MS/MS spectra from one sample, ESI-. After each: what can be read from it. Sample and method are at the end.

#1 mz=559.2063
[279.0988,100.0%] = C13H15N2O5-
Which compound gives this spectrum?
Composition C26H31N4O10-; not identified further. A better scan would help confirm this. (p = 0.95). Collision energy 15.

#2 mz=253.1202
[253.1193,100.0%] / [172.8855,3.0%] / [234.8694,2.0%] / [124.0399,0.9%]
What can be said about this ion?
Composition C12H17N2O4-; not identified further. A better scan would help confirm this. Collision energy 10.

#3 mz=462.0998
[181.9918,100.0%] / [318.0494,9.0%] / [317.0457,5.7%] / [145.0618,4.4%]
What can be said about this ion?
Ranked ion formulas (unconfirmed): C20H20N3O8S- (100% of fragment height). Collision energy 40.

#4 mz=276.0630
[276.0623,100.0%] = C9H16ClNNaO5- precursor / [218.1034,16.0%] = C9H16NO5- / [147.0484,2.4%] / [274.0031,1.8%] / [231.0188,1.8%] /
[145.9989,0.8%] = C3H6ClNNaO2- / [88.0402,0.5%]
Which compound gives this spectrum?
Ion formula probably C9H16ClNNaO5-. This ion alone may not settle the call. (p = 0.80). Collision energy 10.

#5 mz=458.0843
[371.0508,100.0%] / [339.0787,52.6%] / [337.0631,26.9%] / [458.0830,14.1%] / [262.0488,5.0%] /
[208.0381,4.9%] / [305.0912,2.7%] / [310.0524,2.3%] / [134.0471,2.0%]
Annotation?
Ranked ion formulas (unconfirmed): C13H21N3O13P- (97% of fragment height). Collision energy 30.

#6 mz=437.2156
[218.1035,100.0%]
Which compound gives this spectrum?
Possibly a dimer of the ion at 218.1035. Ranked ion formulas (unconfirmed): C18H33N2O10- (85% of fragment height). Collision energy 15.

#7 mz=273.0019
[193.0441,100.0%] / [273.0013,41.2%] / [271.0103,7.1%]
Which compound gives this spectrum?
Precursor loses SO3 to 193.0441. Ranked ion formulas (unconfirmed): C9H9N2O4S2- (70% of fragment height). Collision energy 25.

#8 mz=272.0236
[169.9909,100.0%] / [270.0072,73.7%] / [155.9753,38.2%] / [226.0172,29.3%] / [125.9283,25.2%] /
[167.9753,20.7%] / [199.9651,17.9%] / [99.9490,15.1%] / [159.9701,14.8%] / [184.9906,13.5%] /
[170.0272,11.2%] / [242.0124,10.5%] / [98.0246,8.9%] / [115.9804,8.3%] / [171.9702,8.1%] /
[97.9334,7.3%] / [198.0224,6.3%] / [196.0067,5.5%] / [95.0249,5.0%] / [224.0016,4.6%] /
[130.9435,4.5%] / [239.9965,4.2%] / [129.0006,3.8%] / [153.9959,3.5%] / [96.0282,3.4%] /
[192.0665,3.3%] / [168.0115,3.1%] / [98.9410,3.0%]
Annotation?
Precursor loses CH2O to 242.0124, CH2O2 to 226.0172. Ranked ion formulas (unconfirmed): C10H10NO6S- (83% of fragment height); C7H8F2NO8- (80% of fragment height). If C10H10NO6S-: main product ions: 242.0124 C9H8NO5S-, 239.9965 C9H6NO5S-, 226.0172 C9H8NO4S-, 224.0016 C9H6NO4S-, 198.0224 C8H8NO3S-, 196.0067 C8H6NO3S-, 184.9906 C7H5O4S-, 170.0272 C7H8NO2S-, 169.9909 C6H4NO3S-, 159.9701 C4H2NO4S-, 115.9804 C3H2NO2S-, 98.0246 C4H4NO2-. Collision energy 40.

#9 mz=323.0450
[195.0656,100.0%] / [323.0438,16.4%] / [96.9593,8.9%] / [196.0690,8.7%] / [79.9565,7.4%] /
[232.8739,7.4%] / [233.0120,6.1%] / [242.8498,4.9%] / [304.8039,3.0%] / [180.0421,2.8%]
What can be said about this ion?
Ranked ion formulas (unconfirmed): C11H15O9S- (64% of fragment height); C12H11N4O5S- (64% of fragment height). Collision energy 25.

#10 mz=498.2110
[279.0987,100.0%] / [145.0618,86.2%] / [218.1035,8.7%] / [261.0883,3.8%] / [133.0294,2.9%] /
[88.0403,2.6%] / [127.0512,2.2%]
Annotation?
Ranked ion formulas (unconfirmed): C22H32N3O10- (87% of fragment height). Collision energy 30.

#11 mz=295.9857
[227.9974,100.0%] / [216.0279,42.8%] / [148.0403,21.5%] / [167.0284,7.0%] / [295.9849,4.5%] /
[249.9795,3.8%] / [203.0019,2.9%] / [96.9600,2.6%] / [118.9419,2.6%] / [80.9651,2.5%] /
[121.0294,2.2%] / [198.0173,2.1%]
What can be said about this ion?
Precursor loses SO3 to 216.0279. Ranked ion formulas (unconfirmed): C12H7FNO3S2- (88% of fragment height). Collision energy 25.

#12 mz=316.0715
[96.9593,100.0%] = HO4S- / [218.8848,7.0%] / [79.9566,3.4%]
Identity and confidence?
Tentatively O=S(=O)(O)OC(CO)C(O)CN1CC(O)C(O)C1CO (C9H19NO9S, [M-H]-). (p = 0.63). Collision energy 50.
Possible structures for C9H19NO9S [M-H]- (probability): O=S(=O)(O)OC(CO)C(O)CN1CC(O)C(O)C1CO, p=0.63 | none of these, p=0.37

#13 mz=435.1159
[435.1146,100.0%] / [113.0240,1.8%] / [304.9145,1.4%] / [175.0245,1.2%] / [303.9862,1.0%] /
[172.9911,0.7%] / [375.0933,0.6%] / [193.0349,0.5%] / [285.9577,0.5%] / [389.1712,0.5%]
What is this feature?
Ion formula probably C17H23O13-. Collision energy 15.

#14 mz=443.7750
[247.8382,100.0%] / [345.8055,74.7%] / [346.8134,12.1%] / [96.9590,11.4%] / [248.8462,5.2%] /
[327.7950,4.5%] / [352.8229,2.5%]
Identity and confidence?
Reads as inorganic or metal-containing ion. (p = 0.80). Collision energy 20.

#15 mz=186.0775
[114.0195,100.0%] = C4H4NO3- / [186.0770,99.5%] = C8H12NO4- precursor / [79.9572,52.1%] / [170.9758,43.1%] / [114.0558,40.9%] = C5H8NO2- /
[102.0559,32.6%] = C4H8NO2- / [158.8932,25.8%] / [88.0402,25.7%] = C3H6NO2- / [158.0822,24.3%] = C7H12NO3- / [142.8981,23.2%] /
[86.0609,17.7%] = C4H8NO- / [125.0969,16.0%] / [71.0500,15.7%] = C4H7O- / [74.0243,13.7%] = C2H4NO2- / [142.0870,11.4%] = C7H12NO2- /
[139.0032,10.8%] / [71.0135,6.8%] = C3H3O2- / [114.9492,4.7%] / [116.0349,4.6%] = C4H6NO3- / [139.8891,2.9%] /
[72.9927,2.4%]
Best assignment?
Ion C8H12NO4-, likely [M-H]- of C8H13NO4; structure open. (p = 0.90). Collision energy 20.

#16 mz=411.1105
[411.1091,100.0%] = C15H19N6O6S- precursor / [128.0347,13.2%] = C5H6NO3- / [134.0466,5.9%] / [96.9595,2.4%] = HO4S- / [282.0663,0.9%] = C10H12N5O3S-
Which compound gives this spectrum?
Ion C15H19N6O6S-, likely [M-H]- of C15H20N6O6S; structure open. Class: 5'-deoxyribonucleosides. A better scan would help confirm this. (p = 0.88). Collision energy 10.

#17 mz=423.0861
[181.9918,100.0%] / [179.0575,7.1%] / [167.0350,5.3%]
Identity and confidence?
Ranked ion formulas (unconfirmed): C20H20ClO8- (88% of fragment height). Collision energy 40.

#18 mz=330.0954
[196.0728,100.0%] = C8H10N3O3- / [240.0855,79.5%] / [284.0891,58.1%] = C11H14N3O6- / [111.0563,47.9%] = C5H7N2O- / [152.0829,32.2%] = C7H10N3O- /
[139.0512,32.0%] = C6H7N2O2- / [154.0621,28.4%] = C6H8N3O2- / [153.0669,23.1%] = C7H9N2O2- / [241.0831,22.9%] = C10H13N2O5- / [139.0148,22.6%] = C5H3N2O3- /
[84.0090,21.7%] = C3H2NO2- / [109.0406,21.4%] = C5H5N2O- / [137.0355,21.2%] = C6H5N2O2- / [152.0465,20.7%] = C6H6N3O2- / [330.0955,18.6%] = C12H16N3O8- precursor /
[138.0434,17.0%] = C6H6N2O2-• / [88.9879,15.7%] = C2HO4- / [94.0297,14.5%] = C5H4NO- / [95.0250,13.9%] = C4H3N2O- / [288.0843,11.8%] = C10H14N3O7- /
[218.1035,11.6%] = C9H16NO5- / [243.0530,11.4%] / [155.0461,11.4%] = C6H7N2O3- / [168.0778,10.3%] = C7H10N3O2- / [93.0457,9.5%] = C5H5N2- /
[286.1048,9.3%] = C11H16N3O6- / [271.0575,9.1%] = C10H11N2O7- / [166.0622,8.9%] = C7H8N3O2-
Annotation?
Ion formula probably C12H16N3O8-. (p = 0.84). Collision energy 25.

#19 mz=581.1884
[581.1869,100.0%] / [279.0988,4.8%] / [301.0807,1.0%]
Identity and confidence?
Composition C26H30N4NaO10-; not identified further. This ion alone may not settle the call. (p = 0.95). Collision energy 10.

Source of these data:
Source given for the study: Homo sapiens
Project: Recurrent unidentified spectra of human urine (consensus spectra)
